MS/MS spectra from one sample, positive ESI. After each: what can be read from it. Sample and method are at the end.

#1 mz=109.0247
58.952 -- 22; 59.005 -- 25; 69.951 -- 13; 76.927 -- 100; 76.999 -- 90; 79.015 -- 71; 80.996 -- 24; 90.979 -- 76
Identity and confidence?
Neutral losses: CH2O to 79.015, CH4O to 76.999. Formula: undetermined. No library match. Observed at 364 s.

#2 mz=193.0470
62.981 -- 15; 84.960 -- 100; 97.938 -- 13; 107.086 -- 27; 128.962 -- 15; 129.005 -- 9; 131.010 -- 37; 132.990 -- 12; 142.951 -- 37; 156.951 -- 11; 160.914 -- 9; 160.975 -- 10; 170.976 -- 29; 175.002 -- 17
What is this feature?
Formula: undetermined. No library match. Observed at 365 s.

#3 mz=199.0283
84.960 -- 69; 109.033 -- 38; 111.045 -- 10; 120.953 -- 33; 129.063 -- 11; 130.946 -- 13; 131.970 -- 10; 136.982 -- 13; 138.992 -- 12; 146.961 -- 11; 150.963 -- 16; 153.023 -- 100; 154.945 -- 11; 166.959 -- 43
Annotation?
Reads as inorganic or metal-containing ion. Confidence 0.80. Observed at 365 s.

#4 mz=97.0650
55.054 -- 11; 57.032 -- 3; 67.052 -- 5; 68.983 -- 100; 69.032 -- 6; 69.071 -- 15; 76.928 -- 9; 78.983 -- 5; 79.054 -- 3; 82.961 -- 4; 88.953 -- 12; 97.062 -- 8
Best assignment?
Composition C6H9O+; not identified further. Another ion of the same compound would help confirm this. Some main peaks are unassigned, so the spectrum may be mixed. Observed at 367 s.

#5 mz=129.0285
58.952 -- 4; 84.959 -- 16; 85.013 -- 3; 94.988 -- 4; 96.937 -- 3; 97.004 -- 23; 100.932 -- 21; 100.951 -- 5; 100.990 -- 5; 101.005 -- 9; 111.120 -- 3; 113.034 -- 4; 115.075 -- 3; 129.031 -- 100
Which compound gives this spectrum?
Reads as inorganic or metal-containing ion. This scan alone may not settle the call. Confidence 0.77. Observed at 367 s.

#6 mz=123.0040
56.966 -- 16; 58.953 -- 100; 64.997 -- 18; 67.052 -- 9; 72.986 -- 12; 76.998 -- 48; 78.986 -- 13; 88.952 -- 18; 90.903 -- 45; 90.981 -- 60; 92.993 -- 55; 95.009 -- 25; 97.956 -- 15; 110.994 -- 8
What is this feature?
Neutral losses: CO to 95.009, CH2O to 92.993, CH2O2 to 76.998. Formula: undetermined. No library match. Observed at 368 s.

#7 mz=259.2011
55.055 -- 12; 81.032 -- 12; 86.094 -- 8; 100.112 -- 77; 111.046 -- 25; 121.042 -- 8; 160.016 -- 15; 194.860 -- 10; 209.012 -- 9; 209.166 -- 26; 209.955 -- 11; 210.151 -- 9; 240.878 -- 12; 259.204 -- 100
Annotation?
Composition C13H27N2O3+; not identified further. This scan alone may not settle the call. Observed at 371 s.

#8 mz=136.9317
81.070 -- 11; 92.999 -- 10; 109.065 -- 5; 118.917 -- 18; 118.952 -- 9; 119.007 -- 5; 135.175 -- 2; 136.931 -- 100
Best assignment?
Reads as inorganic or metal-containing ion. This scan alone may not settle the call. Confidence 0.70. Observed at 377 s.

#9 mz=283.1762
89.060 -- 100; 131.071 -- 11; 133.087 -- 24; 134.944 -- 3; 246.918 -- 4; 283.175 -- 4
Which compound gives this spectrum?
Likely Hexaethylene glycol, OCCOCCOCCOCCOCCOCCO (C12H26O7, [M+H]+). Confidence 0.81. Observed at 380 s.
Peak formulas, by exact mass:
- m/z 89.060 C4H9O2+ from *CCOCCO
- m/z 131.071 C6H11O3+ (C6H16O4 lost)
- m/z 133.087 C6H13O3+ from *CCOCCOCCO
- m/z 283.175 precursor
Candidates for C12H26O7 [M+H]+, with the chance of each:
- Hexaethylene glycol, OCCOCCOCCOCCOCCOCCO 0.81
- something else 0.19

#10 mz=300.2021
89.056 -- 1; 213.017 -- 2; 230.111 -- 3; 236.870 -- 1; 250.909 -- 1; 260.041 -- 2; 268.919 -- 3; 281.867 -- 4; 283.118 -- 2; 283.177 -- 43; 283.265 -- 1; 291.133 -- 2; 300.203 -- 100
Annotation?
Likely Hexaethylene glycol, OCCOCCOCCOCCOCCOCCO (C12H26O7, [M+NH4]+). This scan alone may not settle the call. Confidence 0.88. Observed at 382 s.
Peak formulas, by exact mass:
- m/z 283.177 C12H27O7+ (NH3 lost)
- m/z 300.203 precursor
Candidates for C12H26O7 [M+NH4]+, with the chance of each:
- Hexaethylene glycol, OCCOCCOCCOCCOCCOCCO 0.88
- something else 0.12

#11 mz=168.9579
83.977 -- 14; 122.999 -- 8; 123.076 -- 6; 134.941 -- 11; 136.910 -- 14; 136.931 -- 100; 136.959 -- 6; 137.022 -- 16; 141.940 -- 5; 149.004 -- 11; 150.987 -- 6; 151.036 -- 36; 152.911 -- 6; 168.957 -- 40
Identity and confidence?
Reads as inorganic or metal-containing ion. This scan alone may not settle the call. Confidence 0.78. Observed at 382 s.

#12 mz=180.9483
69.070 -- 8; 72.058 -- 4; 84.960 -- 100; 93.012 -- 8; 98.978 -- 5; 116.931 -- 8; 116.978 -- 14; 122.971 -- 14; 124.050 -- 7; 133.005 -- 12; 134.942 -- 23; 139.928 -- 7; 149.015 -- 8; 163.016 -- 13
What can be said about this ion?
Reads as inorganic or metal-containing ion. Confidence 0.80. Observed at 383 s.

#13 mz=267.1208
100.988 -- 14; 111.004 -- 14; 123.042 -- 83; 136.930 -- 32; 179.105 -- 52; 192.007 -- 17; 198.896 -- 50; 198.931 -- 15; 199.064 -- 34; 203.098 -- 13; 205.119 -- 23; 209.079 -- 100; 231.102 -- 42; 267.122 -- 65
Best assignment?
Best ion formula, uncertain: C12H20NaO5+. Observed at 384 s.

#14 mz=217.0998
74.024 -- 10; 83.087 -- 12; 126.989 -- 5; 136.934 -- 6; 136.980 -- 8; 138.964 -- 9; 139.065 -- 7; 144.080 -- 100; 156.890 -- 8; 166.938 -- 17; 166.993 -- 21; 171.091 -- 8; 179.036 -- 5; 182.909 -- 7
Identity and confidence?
Likely formula C12H12N2O2 ([M+H]+, ion C12H13N2O2+). This scan alone may not settle the call. Confidence 0.78. Observed at 390 s.
Peak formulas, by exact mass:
- m/z 74.024 C2H4NO2+ (C10H9N lost)
- m/z 144.080 C10H10N+ (C2H3NO2 lost)
- m/z 171.091 C11H11N2+ (CH2O2 lost)

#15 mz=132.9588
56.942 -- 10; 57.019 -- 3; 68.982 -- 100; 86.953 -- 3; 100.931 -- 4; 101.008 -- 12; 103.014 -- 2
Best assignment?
Reads as inorganic or metal-containing ion. Confidence 0.80. Observed at 391 s.

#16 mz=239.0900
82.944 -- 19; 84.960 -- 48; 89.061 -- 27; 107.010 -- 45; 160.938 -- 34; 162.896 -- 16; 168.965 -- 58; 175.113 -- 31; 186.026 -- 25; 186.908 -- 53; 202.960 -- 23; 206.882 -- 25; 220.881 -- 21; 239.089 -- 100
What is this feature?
Best ion formula, uncertain: C10H16NaO5+. This spectrum alone may not be enough to confirm it. Some main peaks are unassigned, so the spectrum may be mixed. Observed at 392 s.

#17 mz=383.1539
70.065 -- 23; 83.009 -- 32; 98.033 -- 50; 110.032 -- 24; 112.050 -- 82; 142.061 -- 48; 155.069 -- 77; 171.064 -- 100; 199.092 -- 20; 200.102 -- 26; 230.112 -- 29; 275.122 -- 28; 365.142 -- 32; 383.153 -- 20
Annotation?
Neutral losses: H2O to 365.142. Formula: undetermined. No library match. Observed at 393 s.

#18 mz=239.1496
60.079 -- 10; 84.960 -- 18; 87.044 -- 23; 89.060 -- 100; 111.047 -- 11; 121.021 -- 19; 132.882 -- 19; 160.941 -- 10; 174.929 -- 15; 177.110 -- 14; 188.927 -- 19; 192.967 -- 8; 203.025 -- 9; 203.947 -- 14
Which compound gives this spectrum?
Likely formula C10H22O6 ([M+H]+, ion C10H23O6+). Some main peaks are unassigned, so the spectrum may be mixed. Observed at 396 s.

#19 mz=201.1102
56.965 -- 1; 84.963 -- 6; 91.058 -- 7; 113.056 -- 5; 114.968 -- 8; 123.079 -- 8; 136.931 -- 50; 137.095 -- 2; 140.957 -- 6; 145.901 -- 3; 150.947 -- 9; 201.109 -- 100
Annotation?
Reads as inorganic or metal-containing ion. This scan alone may not settle the call. Confidence 0.78. Observed at 396 s.

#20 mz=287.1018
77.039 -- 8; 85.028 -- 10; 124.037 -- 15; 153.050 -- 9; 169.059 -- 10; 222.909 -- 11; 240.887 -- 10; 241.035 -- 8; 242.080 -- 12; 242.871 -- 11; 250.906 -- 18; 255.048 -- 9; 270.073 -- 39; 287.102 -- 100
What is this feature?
Likely Phenylacetylglutamine, NC(=O)CCC(NC(=O)Cc1ccccc1)C(=O)O or a close isomer (C13H16N2O4, [M+Na]+). This scan alone may not settle the call. Confidence 0.79. Observed at 398 s.
Peak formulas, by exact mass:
- m/z 77.039 C6H5+
- m/z 85.028 C4H5O2+
- m/z 124.037 C4H7NNaO2+ (C9H9NO2 lost)
- m/z 169.059 C5H10N2NaO3+ (C8H6O lost)
- m/z 242.080 C12H13NNaO3+ (CH3NO lost)
- m/z 270.073 C13H13NNaO4+ (NH3 lost)
- m/z 287.102 precursor
Candidates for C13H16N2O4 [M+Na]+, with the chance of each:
- Phenylacetylglutamine, NC(=O)CCC(NC(=O)Cc1ccccc1)C(=O)O 0.45
- something else 0.55

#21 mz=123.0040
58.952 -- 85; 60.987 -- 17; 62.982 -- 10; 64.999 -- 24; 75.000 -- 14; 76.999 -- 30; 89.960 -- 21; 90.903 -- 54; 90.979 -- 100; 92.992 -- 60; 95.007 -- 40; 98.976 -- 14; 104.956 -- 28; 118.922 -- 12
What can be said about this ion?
Neutral losses: CH2O2 to 76.999, CH4S to 75.000. Formula: undetermined. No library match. Observed at 399 s.

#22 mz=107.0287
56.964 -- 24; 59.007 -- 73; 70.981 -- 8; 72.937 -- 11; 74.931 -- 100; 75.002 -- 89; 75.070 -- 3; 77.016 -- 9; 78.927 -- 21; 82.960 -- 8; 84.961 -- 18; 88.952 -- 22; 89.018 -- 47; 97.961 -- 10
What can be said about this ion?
Neutral losses: H2O to 89.018, CH4O to 75.002. Formula: undetermined. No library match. Observed at 400 s.

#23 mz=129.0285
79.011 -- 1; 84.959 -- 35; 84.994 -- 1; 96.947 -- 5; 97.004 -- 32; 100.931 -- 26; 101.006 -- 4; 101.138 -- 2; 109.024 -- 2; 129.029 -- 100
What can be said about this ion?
Reads as inorganic or metal-containing ion. Confidence 0.80. Observed at 403 s.

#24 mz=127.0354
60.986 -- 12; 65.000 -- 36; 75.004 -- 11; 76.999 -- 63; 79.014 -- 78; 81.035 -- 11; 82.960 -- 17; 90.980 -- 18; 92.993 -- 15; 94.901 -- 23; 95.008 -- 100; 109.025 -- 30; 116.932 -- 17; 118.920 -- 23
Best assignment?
Reads as magnesium adduct ion (MgC3H7N2O2+). Confidence 0.71. Observed at 404 s.

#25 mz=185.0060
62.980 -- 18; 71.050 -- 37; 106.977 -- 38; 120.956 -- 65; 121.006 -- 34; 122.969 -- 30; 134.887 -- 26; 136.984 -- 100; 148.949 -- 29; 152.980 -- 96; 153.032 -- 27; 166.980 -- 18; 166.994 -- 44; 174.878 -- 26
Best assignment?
Reads as inorganic or metal-containing ion. This scan alone may not settle the call. Confidence 0.78. Observed at 408 s.

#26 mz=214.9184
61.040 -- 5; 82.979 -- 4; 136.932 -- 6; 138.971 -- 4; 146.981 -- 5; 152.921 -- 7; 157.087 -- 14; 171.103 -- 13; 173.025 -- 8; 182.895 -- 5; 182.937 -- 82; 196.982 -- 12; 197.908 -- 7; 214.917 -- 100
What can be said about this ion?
Reads as inorganic or metal-containing ion. This scan alone may not settle the call. Confidence 0.78. Observed at 414 s.

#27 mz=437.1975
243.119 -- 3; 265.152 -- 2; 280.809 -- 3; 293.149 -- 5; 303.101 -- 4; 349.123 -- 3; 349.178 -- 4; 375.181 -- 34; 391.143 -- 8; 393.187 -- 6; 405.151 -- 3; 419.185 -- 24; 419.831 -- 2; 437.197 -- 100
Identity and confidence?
Best ion formula, uncertain: C27H25N4O2+. This scan alone may not settle the call. Observed at 419 s.

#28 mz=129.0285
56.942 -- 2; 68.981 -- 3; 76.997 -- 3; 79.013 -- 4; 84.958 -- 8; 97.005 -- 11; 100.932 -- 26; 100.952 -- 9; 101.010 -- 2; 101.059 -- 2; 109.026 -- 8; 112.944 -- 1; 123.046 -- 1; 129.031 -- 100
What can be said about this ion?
Reads as inorganic or metal-containing ion. Confidence 0.80. Observed at 426 s.

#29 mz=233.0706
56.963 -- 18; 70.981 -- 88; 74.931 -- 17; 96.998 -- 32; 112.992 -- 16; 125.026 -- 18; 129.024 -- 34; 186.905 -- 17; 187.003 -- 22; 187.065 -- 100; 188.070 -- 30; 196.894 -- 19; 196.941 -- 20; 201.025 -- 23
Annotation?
Neutral losses: CH2O2 to 187.065. Ranked ion formulas (unconfirmed): C7H13N4O3S+ 0.32. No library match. Observed at 427 s.

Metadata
Sample origin: Mus musculus
Acquired on: 6545 Q-TOF LC/MS
Material: bronchoalveolar lavage fluid
Extract: chloroform-methanol-water (1:3:1)
Latitude and longitude as deposited: 40.00 N, 83.02 W
Health: ARDS
Treatment: ARDS, engineered EVs (IL10)
Dataset: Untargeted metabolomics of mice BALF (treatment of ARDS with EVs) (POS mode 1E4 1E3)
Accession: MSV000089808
